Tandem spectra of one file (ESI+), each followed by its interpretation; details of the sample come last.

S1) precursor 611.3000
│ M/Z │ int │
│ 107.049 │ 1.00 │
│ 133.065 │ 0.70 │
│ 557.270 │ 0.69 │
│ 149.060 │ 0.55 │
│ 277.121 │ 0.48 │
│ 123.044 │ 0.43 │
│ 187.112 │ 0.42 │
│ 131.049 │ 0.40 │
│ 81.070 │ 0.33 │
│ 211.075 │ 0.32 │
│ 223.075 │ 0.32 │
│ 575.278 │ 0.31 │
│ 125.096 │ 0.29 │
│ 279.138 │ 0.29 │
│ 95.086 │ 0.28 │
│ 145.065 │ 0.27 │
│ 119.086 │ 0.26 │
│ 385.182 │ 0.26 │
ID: Likely formula C38H42O7 ([M+H]+, ion C38H43O7+). Confidence 0.71. tR 4.6 min.
Possible structures for C38H42O7 [M+H]+ (probability): 13% Blepharocalyxin C, Oc1ccc(C=CC(CC(O)CCc2ccc(O)cc2)C2C(O)CC(CCc3ccc(O)cc3)OC2c2ccc(O)cc2)cc1; 5% Oc1ccc(C=CC(C(O)CCCc2ccc(O)cc2)C2C(O)CC(CCc3ccc(O)cc3)OC2c2ccc(O)cc2)cc1; 82% other

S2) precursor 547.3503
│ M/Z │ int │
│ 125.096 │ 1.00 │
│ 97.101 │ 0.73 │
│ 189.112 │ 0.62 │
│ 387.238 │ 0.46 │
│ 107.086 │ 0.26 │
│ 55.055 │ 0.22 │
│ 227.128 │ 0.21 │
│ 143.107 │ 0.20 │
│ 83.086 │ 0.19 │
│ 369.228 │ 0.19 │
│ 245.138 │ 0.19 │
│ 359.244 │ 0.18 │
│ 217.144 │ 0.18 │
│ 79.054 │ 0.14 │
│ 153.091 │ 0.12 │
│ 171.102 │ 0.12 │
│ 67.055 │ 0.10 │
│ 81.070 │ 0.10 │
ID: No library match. Candidate ion formulas, none certain: C28H51O10+ 0.41; C27H52N2O7P+ 0.15. Low-mass fragments fit 107.086 C8H11+, 97.101 C7H13+, 55.055 C4H7+. tR 4.7 min.

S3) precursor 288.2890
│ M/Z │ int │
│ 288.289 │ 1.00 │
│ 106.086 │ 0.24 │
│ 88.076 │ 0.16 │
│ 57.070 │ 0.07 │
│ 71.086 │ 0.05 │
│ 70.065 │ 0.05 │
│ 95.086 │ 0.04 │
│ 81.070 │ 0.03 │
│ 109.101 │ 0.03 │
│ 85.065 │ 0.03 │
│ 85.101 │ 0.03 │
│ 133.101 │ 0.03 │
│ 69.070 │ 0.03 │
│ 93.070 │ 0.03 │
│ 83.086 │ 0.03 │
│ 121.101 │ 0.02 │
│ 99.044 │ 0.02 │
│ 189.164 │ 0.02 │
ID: Ion formula probably C17H38NO2+. Confidence 0.86. tR 4.6 min.
Possible structures for C17H34O2 [M+NH4]+ (probability): 26% Methyl hexadecanoate, CCCCCCCCCCCCCCCC(=O)OC; 9% FA 17:0, CCCCCCCCCCCCCCCCC(=O)O; 65% other

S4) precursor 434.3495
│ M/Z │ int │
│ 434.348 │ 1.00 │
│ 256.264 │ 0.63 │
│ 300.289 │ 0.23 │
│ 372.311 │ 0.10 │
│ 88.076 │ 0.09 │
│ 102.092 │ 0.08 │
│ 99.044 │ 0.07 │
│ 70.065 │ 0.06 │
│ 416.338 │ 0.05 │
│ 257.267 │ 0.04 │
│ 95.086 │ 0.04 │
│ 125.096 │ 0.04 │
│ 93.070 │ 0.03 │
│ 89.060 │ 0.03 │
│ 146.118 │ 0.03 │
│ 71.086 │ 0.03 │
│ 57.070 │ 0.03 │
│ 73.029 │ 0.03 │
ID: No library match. Candidate ion formulas, none certain: C23H48NO6+ 0.74. Top candidate: [M+H]+ of C23H47NO6. Low-mass fragments fit 102.092 C5H12NO+, 88.076 C4H10NO+, 70.065 C4H8N+. tR 4.6 min.

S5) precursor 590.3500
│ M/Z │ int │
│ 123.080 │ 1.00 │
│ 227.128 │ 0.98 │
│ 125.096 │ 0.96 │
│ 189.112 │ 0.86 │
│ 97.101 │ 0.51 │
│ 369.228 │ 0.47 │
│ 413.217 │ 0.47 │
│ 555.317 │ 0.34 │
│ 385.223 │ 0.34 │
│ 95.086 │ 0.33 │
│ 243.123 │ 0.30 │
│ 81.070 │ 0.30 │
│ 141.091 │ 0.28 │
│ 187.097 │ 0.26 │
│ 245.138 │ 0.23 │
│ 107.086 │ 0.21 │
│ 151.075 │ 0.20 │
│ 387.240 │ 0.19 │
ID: Ion formula probably C29H52NO11+. Confidence 0.67. tR 4.7 min.

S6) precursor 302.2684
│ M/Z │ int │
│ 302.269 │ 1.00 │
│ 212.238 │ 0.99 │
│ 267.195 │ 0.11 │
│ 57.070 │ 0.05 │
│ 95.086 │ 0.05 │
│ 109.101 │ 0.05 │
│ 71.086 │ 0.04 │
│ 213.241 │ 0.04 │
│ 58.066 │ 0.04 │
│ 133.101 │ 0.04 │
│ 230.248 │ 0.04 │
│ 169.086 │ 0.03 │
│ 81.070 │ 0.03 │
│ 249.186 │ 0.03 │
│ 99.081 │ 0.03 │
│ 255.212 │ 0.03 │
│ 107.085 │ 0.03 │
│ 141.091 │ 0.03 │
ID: Likely formula C17H35NO3 ([M+H]+, ion C17H36NO3+). Confidence 0.80. tR 4.6 min.

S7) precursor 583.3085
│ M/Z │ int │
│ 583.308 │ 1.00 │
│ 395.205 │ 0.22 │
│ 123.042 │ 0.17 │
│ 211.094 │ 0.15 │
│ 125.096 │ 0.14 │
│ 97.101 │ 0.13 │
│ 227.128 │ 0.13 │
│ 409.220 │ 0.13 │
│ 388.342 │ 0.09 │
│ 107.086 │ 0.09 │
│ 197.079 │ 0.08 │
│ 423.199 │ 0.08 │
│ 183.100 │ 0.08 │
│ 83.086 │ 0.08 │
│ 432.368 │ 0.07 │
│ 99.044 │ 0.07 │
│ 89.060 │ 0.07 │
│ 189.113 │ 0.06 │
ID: Ion formula probably C28H48NaO11+. Confidence 0.57. tR 4.6 min.

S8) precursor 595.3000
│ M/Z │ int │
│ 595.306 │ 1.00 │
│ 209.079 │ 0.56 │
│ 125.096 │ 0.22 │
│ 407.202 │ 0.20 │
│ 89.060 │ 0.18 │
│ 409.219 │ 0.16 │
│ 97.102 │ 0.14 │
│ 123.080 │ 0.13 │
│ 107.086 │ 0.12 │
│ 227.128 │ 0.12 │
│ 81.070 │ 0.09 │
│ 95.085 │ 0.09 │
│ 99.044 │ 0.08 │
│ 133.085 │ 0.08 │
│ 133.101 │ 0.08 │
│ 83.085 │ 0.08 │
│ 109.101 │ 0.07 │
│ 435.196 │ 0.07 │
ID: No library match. Formula: undetermined. Low-mass fragments fit 107.086 C8H11+, 97.102 C7H13+, 89.060 C4H9O2+. tR 4.7 min.

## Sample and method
Species: Homo sapiens
Mass spectrometer: Q Exactive
Material: vagina
Method: C18 positive ESI, Q Exactive
Clinical group: healthy
Extract: ethanol-water (9:1)
Title: Amerindians UrbanizationGradient
